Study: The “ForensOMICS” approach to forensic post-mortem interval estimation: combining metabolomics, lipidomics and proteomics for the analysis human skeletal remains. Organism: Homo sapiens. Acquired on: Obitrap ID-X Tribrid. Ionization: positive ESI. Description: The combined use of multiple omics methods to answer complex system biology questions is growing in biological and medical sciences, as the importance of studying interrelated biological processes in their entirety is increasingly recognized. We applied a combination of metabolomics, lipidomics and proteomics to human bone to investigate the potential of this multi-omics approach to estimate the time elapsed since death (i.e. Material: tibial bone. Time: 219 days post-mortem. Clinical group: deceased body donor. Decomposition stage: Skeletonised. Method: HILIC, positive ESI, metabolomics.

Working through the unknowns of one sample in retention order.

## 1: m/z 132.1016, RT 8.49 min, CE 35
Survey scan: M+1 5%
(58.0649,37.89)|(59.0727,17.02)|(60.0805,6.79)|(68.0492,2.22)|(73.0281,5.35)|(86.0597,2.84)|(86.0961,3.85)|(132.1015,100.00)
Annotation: [M+H]+ of C6H13NO2; probably Beta-alanine betaine, C[N+](C)(C)CCC(=O)[O-] or a near isomer. Estimated probability 0.75.
Peak formulas, by exact mass: 58.0649 C3H8N+ dimethyliminium; 60.0805 C3H10N+ protonated trimethylamine; 68.0492 C4H6N+ (loss of C2H8O2); 73.0281 C3H5O2+ (loss of C3H9N); 86.0597 C4H8NO+ (loss of C2H6O); 86.0961 C5H12N+ (loss of CH2O2); 132.1015 C6H14NO2+ (precursor)
Candidates for C6H13NO2 [M+H]+, with the chance of each: Beta-alanine betaine, C[N+](C)(C)CCC(=O)[O-]: 75%; something else: 25%

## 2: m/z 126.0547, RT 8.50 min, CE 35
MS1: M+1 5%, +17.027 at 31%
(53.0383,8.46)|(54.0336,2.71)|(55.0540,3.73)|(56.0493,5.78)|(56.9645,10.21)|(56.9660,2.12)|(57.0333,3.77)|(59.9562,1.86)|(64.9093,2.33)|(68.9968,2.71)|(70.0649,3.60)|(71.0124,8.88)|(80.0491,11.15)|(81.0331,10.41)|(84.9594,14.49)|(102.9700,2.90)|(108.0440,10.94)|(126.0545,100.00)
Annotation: Likely formula C6H7NO2 ([M+H]+, ion C6H8NO2+). Estimated probability 0.76.
Peak formulas, by exact mass: 53.0383 C4H5+ (loss of C2H3NO2); 54.0336 C3H4N+ (loss of C3H4O2); 55.0540 C4H7+ (loss of C2HNO2); 56.0493 C3H6N+ (loss of C3H2O2); 57.0333 C3H5O+ (loss of C3H3NO); 68.9968 C3HO2+ (loss of C3H7N); 70.0649 C4H8N+ (loss of C2O2); 71.0124 C3H3O2+ (loss of C3H5N); 80.0491 C5H6N+ (loss of CH2O2); 81.0331 C5H5O+ (loss of CH3NO); 108.0440 C6H6NO+ (loss of H2O); 126.0545 C6H8NO2+ (precursor)
Candidates for C6H7NO2 [M+H]+, with the chance of each: 2-methyl-4H-1,4-oxazepin-5-one, CC1=CNC(=O)C=CO1: 5%; 5-hydroxy-2-methyl-3H-pyridin-4-one, CC1=NC=C(O)C(=O)C1: 4%; 5-hydroxy-6-methyl-3H-pyridin-4-one, CC1=C(O)C(=O)CC=N1: 3%; something else: 88%

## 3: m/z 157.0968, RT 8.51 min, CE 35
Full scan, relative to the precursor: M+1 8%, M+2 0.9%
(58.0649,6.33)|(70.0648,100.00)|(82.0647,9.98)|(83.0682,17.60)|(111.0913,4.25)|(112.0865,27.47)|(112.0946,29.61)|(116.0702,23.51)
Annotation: Likely formula C7H12N2O2 ([M+H]+, ion C7H13N2O2+). Estimated probability 0.90.
Peak formulas, by exact mass: 58.0649 C3H8N+ (loss of C4H5NO2); 70.0648 C4H8N+ (loss of C3H5NO2); 82.0647 C5H8N+ (loss of C2H5NO2); 111.0913 C6H11N2+ (loss of CH2O2); 116.0702 C5H10NO2+ (loss of C2H3N)

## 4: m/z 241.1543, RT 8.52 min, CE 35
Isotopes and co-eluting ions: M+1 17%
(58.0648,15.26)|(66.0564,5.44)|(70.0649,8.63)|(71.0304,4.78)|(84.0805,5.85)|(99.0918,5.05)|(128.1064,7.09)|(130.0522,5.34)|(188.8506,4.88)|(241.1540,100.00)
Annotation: Ion formula probably C12H21N2O3+. Estimated probability 0.85.
Peak formulas, by exact mass: 58.0648 C3H8N+; 70.0649 C4H8N+; 84.0805 C5H10N+; 99.0918 C5H11N2+; 128.1064 C7H14NO+; 130.0522 C8H6N2+•; 241.1540 C12H21N2O3+ (precursor)

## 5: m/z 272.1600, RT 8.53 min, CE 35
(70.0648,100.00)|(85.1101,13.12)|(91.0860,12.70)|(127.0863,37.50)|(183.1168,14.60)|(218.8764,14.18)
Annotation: Ion formula probably C12H22N3O4+. Estimated probability 0.73.
Peak formulas, by exact mass: 70.0648 C4H8N+; 91.0860 C3H11N2O+; 127.0863 C6H11N2O+
Candidates for C12H21N3O4 [M+H]+, with the chance of each: Val-Pro-Gly, CC(C)C(N)C(=O)N1CCCC1C(=O)NCC(=O)O: 6%; Gly-Pro-Val, CC(C)C(NC(=O)C1CCCN1C(=O)CN)C(=O)O: 4%; CCCC(NC(=O)CNC(=O)C1CCCN1)C(=O)O (in silico): 3%; something else: 87%

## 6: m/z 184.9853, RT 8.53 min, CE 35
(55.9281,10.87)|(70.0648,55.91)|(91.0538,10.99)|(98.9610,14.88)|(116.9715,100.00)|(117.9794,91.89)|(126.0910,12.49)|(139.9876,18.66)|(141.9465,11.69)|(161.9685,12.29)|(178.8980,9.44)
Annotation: Likely inorganic or metal-containing ion. Estimated probability 0.80. The spectrum may be mixed.

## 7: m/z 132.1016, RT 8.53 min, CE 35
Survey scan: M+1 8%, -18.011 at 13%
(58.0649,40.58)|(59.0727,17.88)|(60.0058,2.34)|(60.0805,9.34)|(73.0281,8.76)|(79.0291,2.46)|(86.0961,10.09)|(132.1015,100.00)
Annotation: [M+H]+ of C6H13NO2; probably Beta-alanine betaine, C[N+](C)(C)CCC(=O)[O-] or a near isomer. Likely class: Organonitrogen compounds. Estimated probability 0.75.
Peak formulas, by exact mass: 58.0649 C3H8N+ dimethyliminium; 60.0805 C3H10N+ protonated trimethylamine; 73.0281 C3H5O2+ (loss of C3H9N); 86.0961 C5H12N+ (loss of CH2O2); 132.1015 C6H14NO2+ (precursor)
Candidates for C6H13NO2 [M+H]+, with the chance of each: Beta-alanine betaine, C[N+](C)(C)CCC(=O)[O-]: 75%; something else: 25%

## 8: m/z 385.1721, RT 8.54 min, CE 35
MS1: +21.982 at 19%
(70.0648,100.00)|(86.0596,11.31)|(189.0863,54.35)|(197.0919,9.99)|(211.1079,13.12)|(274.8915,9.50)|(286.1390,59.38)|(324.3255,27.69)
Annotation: No annotation.
